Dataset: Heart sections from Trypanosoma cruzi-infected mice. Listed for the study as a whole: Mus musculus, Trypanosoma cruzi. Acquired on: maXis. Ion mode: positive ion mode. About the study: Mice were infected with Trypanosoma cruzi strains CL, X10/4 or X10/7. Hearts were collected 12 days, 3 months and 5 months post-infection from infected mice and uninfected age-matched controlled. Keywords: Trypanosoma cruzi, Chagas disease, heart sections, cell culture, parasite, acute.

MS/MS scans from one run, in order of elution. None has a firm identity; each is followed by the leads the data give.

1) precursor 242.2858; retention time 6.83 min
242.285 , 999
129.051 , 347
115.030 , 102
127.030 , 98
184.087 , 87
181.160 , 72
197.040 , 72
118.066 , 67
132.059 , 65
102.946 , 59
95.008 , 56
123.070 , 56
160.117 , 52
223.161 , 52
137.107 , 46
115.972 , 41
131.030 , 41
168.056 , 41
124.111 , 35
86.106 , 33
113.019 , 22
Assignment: Tentative composition C16H36N+. This scan alone may not settle the call.

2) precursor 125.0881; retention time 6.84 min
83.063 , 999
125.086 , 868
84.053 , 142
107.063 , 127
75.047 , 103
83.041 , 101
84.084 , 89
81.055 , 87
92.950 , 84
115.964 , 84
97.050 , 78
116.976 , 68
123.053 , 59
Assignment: Mass differences fit C3H6 to 83.041.

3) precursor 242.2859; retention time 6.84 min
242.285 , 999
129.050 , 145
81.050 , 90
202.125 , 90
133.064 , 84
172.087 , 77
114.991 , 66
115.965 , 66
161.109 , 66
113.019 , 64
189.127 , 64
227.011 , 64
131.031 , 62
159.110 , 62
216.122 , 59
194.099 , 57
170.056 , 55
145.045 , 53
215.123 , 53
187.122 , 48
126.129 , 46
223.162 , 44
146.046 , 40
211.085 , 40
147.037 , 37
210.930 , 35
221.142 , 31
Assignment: The ion is C16H36N+. This scan alone may not settle the call.

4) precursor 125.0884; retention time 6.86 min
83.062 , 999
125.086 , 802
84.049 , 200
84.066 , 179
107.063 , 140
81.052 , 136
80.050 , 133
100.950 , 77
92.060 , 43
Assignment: Unknown.

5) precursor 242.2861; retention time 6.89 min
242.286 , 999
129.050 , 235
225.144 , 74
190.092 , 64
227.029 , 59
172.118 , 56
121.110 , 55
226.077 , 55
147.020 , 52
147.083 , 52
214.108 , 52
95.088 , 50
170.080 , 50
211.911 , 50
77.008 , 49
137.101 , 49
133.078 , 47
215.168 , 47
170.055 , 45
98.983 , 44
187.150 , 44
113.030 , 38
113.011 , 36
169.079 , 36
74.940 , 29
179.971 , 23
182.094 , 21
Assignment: Tentative composition C16H36N+. This scan alone may not settle the call.

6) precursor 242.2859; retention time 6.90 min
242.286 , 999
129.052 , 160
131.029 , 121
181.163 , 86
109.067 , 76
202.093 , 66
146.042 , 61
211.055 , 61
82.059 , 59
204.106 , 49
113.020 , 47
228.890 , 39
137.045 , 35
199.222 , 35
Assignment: The ion is C16H36N+. This scan alone may not settle the call.

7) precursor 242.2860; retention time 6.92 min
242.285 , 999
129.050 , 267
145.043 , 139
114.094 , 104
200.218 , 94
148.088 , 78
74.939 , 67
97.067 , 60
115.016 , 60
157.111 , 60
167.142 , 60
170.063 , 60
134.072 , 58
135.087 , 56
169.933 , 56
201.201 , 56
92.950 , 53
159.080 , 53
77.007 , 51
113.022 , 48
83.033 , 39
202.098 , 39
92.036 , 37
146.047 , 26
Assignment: Tentative composition C16H36N+. This scan alone may not settle the call.

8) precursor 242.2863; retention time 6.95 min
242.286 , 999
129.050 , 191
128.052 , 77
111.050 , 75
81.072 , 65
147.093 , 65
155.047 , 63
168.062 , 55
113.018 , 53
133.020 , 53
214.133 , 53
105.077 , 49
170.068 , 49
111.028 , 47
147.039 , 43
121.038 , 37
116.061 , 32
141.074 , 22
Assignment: The ion is C16H36N+. This scan alone may not settle the call.

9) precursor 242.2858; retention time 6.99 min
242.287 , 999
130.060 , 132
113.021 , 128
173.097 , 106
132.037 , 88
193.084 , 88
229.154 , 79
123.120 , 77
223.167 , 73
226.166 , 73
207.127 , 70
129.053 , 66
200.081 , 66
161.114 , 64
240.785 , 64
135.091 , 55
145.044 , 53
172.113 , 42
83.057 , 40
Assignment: Tentative composition C16H36N+. This scan alone may not settle the call.

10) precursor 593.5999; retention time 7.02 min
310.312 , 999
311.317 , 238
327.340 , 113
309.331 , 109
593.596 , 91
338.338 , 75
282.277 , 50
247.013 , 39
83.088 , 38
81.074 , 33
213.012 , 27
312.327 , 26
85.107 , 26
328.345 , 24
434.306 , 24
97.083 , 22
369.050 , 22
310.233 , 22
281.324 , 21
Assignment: Likely CCCCCCCCCCCCCCCCCC(=O)NCCNC(=O)CCCCCCCCCCCCCCCCC or a close isomer (C38H76N2O2, [M+H]+). Class: Fatty Acyls.
Structure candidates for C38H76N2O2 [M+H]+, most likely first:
  CCCCCCCCCCCCCCCCCC(=O)NCCNC(=O)CCCCCCCCCCCCCCCCC 72%
  something else 28%
Annotated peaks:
  593.596 = C38H77N2O2+ (precursor)
  327.340 = C20H43N2O+
  310.312 = C20H40NO+
  282.277 = C18H36NO+

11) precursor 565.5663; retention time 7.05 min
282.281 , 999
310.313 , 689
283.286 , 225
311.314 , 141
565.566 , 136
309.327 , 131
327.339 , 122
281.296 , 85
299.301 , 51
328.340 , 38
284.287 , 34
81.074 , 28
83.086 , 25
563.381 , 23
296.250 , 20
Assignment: Likely N-[2-(hexadecanoylamino)ethyl]octadecanamide, CCCCCCCCCCCCCCCCCC(=O)NCCNC(=O)CCCCCCCCCCCCCCC or a close isomer (C36H72N2O2, [M+H]+).
Structure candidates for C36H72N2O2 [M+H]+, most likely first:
  N-[2-(hexadecanoylamino)ethyl]octadecanamide, CCCCCCCCCCCCCCCCCC(=O)NCCNC(=O)CCCCCCCCCCCCCCC 72%
  something else 28%
Annotated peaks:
  565.566 = C36H73N2O2+ (precursor)
  327.339 = C20H43N2O+
  310.313 = C20H40NO+
  309.327 = C20H41N2+
  282.281 = C18H36NO+
  281.296 = C18H37N2+

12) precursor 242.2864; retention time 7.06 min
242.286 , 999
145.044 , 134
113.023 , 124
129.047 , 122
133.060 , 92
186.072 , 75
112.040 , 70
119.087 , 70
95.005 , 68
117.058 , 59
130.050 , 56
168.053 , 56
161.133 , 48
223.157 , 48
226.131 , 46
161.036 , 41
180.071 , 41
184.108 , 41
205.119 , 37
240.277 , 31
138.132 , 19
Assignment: Tentative composition C16H36N+. This scan alone may not settle the call.

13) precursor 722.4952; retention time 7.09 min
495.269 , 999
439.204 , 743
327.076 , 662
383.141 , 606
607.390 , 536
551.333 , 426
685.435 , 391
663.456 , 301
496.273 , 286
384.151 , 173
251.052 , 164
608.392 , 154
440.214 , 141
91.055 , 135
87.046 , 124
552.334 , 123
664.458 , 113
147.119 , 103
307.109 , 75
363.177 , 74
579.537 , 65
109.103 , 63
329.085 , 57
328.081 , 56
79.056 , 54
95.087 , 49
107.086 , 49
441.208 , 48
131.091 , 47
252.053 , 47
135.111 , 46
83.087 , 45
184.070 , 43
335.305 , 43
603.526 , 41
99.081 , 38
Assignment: Tentative composition C37H73NO10P+. This scan alone may not settle the call.

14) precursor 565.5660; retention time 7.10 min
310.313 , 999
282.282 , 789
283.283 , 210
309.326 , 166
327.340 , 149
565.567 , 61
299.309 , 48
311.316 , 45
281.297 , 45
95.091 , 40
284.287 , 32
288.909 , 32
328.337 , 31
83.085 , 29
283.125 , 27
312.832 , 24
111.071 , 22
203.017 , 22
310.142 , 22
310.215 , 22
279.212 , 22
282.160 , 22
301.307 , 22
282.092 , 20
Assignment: Likely N-[2-(hexadecanoylamino)ethyl]octadecanamide, CCCCCCCCCCCCCCCCCC(=O)NCCNC(=O)CCCCCCCCCCCCCCC or a close isomer (C36H72N2O2, [M+H]+).
Structure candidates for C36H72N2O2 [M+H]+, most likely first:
  N-[2-(hexadecanoylamino)ethyl]octadecanamide, CCCCCCCCCCCCCCCCCC(=O)NCCNC(=O)CCCCCCCCCCCCCCC 71%
  something else 29%
Annotated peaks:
  565.567 = C36H73N2O2+ (precursor)
  327.340 = C20H43N2O+
  310.313 = C20H40NO+
  309.326 = C20H41N2+
  299.309 = C18H39N2O+
  282.282 = C18H36NO+
  281.297 = C18H37N2+

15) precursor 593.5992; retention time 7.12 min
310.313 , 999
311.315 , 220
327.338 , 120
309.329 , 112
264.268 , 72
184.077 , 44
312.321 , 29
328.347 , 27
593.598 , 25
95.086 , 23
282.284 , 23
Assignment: Likely CCCCCCCCCCCCCCCCCC(=O)NCCNC(=O)CCCCCCCCCCCCCCCCC or a close isomer (C38H76N2O2, [M+H]+). Class: Fatty Acyls.
Structure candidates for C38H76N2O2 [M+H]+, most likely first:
  CCCCCCCCCCCCCCCCCC(=O)NCCNC(=O)CCCCCCCCCCCCCCCCC 74%
  something else 26%
Annotated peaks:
  593.598 = C38H77N2O2+ (precursor)
  327.338 = C20H43N2O+
  310.313 = C20H40NO+
  309.329 = C20H41N2+
  264.268 = C18H34N+

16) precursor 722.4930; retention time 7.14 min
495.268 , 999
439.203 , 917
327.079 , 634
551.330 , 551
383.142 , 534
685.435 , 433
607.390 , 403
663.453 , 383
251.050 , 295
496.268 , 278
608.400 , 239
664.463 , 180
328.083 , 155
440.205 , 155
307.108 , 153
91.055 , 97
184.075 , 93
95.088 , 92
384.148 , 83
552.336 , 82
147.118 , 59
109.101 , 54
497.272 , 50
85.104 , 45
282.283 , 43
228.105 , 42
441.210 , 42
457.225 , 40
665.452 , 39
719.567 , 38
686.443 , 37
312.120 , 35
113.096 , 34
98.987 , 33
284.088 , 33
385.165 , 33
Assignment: Likely the lipid PC 29:1;O2 (C37H72NO10P, [M+H]+). This scan alone may not settle the call.
Annotated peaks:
  551.330 = C27H52O9P+ loss of C10H21NO
  496.268 = C22H43NO9P+
  495.268 = C23H44O9P+
  307.108 = C16H20O4P+
  147.118 = C11H15+
  109.101 = C8H13+
  91.055 = C7H7+
